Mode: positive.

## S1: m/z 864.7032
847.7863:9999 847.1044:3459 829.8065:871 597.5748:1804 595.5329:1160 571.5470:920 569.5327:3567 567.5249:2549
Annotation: The ion is C55H94NO6+. A better scan would help confirm this. Some main peaks are unassigned, so the spectrum may be mixed. Eluted at 25.7 min.

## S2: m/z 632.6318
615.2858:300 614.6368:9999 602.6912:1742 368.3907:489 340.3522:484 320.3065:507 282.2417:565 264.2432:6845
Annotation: The ion is C42H82NO2+. Another ion of the same compound would help confirm this. Some main peaks are unassigned, so the spectrum may be mixed. Eluted at 25.6 min.

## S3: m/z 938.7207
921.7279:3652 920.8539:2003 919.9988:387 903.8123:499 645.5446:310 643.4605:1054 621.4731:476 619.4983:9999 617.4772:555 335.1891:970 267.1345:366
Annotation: Tentative composition C61H96NO6+. Eluted at 25.4 min.

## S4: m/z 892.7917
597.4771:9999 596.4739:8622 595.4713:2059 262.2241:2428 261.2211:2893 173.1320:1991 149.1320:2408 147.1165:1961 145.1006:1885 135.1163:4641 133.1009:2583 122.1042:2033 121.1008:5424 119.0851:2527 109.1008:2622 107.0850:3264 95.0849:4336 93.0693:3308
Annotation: Fragments with one fitting formula: 173.1320 C13H17+, 149.1320 C11H17+, 147.1165 C11H15+, 145.1006 C11H13+, 135.1163 C10H15+, 133.1009 C10H13+, 121.1008 C9H13+, 119.0851 C9H11+, 109.1008 C8H13+, 107.0850 C8H11+, 95.0849 C7H11+, 93.0693 C7H9+. Eluted at 25.7 min.

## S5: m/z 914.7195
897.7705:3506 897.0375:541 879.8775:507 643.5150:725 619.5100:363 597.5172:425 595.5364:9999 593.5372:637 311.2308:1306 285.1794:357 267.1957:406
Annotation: Tentative composition C59H96NO6+. A better scan would help confirm this. Eluted at 25.8 min.

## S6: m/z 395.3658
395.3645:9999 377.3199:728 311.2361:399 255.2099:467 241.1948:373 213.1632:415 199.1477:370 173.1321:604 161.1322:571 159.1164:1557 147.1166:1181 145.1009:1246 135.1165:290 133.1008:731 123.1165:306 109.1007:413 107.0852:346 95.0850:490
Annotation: Tentative composition C29H47+. Estimated probability 0.88. Eluted at 25.5 min.
Fragment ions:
- 395.3645 C29H47+ (precursor)
- 255.2099 C19H27+
- 241.1948 C18H25+
- 213.1632 C16H21+
- 199.1477 C15H19+
- 173.1321 C13H17+
- 161.1322 C12H17+
- 159.1164 C12H15+
- 147.1166 C11H15+
- 145.1009 C11H13+
- 135.1165 C10H15+
- 133.1008 C10H13+
- 123.1165 C9H15+
- 109.1007 C8H13+
- 107.0852 C8H11+
- 95.0850 C7H11+
Candidates, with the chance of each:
- Ikshusterol, CCC(CCC(C)C1CCC2C3C(O)C=C4CC(O)CCC4(C)C3CCC12C)C(C)C as [M+H-2H2O]+ (0.19)
- Stigmast-4-ene-3,6-diol, CCC(CCC(C)C1CCC2C3CC(O)C4=CC(O)CCC4(C)C3CCC12C)C(C)C as [M+H-2H2O]+ (0.04)
- CCC(CCC(C)C1CCC2C3C=CC4=CC=CCC4(C)C3CCC12C)C(C)C as [M+H]+ (0.04)
- something else (0.73)

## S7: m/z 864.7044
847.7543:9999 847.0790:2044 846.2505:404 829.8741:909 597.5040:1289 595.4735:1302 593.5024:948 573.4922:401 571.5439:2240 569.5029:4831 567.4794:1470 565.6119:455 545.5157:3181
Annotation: Tentative composition C55H94NO6+. Eluted at 25.8 min.

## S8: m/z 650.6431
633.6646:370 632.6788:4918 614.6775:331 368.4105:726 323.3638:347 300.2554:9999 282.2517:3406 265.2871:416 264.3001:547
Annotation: The ion is C42H84NO3+. A better scan would help confirm this. Eluted at 25.9 min.

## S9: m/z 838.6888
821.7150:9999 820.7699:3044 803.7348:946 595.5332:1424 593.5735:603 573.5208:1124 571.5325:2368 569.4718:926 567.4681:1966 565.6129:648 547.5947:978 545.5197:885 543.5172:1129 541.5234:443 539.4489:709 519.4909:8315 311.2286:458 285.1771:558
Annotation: Tentative composition C53H92NO6+. Eluted at 25.8 min.

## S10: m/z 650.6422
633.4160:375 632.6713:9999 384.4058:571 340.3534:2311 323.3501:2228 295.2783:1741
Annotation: The ion is C42H84NO3+. A better scan would help confirm this. Some main peaks are unassigned, so the spectrum may be mixed. Eluted at 25.6 min.

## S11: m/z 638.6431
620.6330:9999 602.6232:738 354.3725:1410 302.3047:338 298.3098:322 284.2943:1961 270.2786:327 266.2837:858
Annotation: Likely the lipid Cer 41:0;O2 (C41H83NO3, [M+H]+). Estimated probability 0.81. Eluted at 25.5 min.
Fragment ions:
- 620.6330 C41H82NO2+
- 602.6232 C41H80NO+
- 354.3725 C23H48NO+
- 284.2943 C18H38NO+
- 266.2837 C18H36N+

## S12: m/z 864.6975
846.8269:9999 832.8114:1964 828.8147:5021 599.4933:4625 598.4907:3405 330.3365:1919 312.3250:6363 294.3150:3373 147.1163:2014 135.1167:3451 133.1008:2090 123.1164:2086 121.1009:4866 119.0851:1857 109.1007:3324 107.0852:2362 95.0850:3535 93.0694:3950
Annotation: Tentative composition C55H92NO6+. What was isolated is the M+2 isotope of that ion. Estimated probability 0.58. Eluted at 25.4 min.

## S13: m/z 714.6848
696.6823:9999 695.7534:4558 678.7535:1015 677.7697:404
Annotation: Tentative composition C44H90NO5+. What was isolated is the M+2 isotope of that ion. Eluted at 25.6 min.

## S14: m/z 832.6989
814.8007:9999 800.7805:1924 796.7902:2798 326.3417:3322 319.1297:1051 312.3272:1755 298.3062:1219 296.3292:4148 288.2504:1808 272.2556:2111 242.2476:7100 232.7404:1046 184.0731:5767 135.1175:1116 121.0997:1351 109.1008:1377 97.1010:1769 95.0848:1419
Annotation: Fragments with one fitting formula: 109.1008 C8H13+, 97.1010 C7H13+, 95.0848 C7H11+. Eluted at 25.8 min.

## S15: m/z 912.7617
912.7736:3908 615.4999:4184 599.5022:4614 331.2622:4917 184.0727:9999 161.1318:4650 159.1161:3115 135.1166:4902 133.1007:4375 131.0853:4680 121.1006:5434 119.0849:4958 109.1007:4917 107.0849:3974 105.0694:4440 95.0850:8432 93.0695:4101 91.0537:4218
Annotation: Fragments with one fitting formula: 161.1318 C12H17+, 159.1161 C12H15+, 135.1166 C10H15+, 133.1007 C10H13+, 131.0853 C10H11+, 121.1006 C9H13+, 119.0849 C9H11+, 109.1007 C8H13+, 107.0849 C8H11+, 105.0694 C8H9+, 95.0850 C7H11+, 93.0695 C7H9+, 91.0537 C7H7+. Often a marker: 91.0537 (benzyl or tropylium); isomers are possible. Eluted at 25.5 min.

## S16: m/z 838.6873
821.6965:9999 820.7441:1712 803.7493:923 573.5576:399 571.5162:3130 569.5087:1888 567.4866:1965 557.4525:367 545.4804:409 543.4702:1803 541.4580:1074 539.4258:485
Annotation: Tentative composition C53H92NO6+. Eluted at 25.6 min.

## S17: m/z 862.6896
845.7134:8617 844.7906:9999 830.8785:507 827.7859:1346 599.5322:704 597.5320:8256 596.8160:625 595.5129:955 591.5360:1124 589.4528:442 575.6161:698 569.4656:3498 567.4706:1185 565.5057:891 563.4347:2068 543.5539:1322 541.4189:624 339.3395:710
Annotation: Tentative composition C55H92NO6+. Eluted at 25.6 min.

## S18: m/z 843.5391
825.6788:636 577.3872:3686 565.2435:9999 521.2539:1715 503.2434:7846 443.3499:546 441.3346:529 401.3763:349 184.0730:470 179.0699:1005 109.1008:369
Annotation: Tentative composition C53H71N4O5+. Estimated probability 0.54. Eluted at 25.4 min.
Fragment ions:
- 565.2435 C33H33N4O5+
- 521.2539 C32H33N4O3+
- 503.2434 C32H31N4O2+
- 443.3499 C29H47O3+
- 441.3346 C29H45O3+
- 179.0699 C10H11O3+

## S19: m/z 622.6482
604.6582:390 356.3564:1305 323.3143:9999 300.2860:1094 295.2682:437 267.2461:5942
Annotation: Tentative composition C41H84NO2+. A better scan would help confirm this. Some main peaks are unassigned, so the spectrum may be mixed. Eluted at 25.4 min.

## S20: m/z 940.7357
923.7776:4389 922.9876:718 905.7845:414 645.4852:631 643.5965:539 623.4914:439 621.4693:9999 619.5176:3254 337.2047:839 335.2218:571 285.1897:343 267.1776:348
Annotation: Tentative composition C61H98NO6+. Eluted at 25.9 min.

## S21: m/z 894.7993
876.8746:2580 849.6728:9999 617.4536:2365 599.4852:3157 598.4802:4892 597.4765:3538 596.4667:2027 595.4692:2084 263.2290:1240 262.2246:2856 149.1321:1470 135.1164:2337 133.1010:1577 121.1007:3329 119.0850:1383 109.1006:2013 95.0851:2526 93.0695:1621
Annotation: Fragments with one fitting formula: 149.1321 C11H17+, 135.1164 C10H15+, 133.1010 C10H13+, 121.1007 C9H13+, 119.0850 C9H11+, 109.1006 C8H13+, 95.0851 C7H11+, 93.0695 C7H9+. Eluted at 25.8 min.

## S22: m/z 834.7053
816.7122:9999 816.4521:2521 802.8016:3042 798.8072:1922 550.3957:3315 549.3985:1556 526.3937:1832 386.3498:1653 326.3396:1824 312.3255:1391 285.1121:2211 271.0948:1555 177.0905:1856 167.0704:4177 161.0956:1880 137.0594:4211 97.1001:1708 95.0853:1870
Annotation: Fragments with one fitting formula: 167.0704 C9H11O3+, 97.1001 C7H13+, 95.0853 C7H11+. Eluted at 25.9 min.

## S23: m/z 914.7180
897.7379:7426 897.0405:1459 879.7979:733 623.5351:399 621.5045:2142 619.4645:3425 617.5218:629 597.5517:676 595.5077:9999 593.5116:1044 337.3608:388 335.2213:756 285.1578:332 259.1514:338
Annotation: C59H96NO6+; most likely C59H92O6 as [M+NH4]+. No structure assigned. A better scan would help confirm this. Estimated probability 0.93. Eluted at 25.5 min.
Fragment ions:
- 621.5045 C38H69O6+
- 595.5077 C40H67O3+
- 593.5116 C37H69O5+
- 335.2213 C20H31O4+

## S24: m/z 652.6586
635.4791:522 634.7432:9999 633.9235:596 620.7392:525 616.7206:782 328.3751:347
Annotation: The ion is C42H86NO3+. A better scan would help confirm this. Eluted at 25.5 min.

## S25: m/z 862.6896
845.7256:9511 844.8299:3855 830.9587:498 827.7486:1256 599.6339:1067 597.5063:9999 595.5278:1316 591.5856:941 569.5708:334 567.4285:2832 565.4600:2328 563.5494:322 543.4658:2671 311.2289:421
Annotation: Tentative composition C55H92NO6+. Estimated probability 0.79. Eluted at 25.5 min.
Fragment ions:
- 597.5063 C36H69O6+
- 595.5278 C37H71O5+
- 591.5856 C43H75+
- 567.4285 C36H57NO4+•
- 565.4600 C38H61O3+

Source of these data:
Source given for the study: soil microbial community
Mass spectrometer: LTQ Orbitrap Velos Pro
Material: arid grassland soil
Treatment: rewetting with water to 19% gravimetric water
Time: 20 min after wet-up
Method: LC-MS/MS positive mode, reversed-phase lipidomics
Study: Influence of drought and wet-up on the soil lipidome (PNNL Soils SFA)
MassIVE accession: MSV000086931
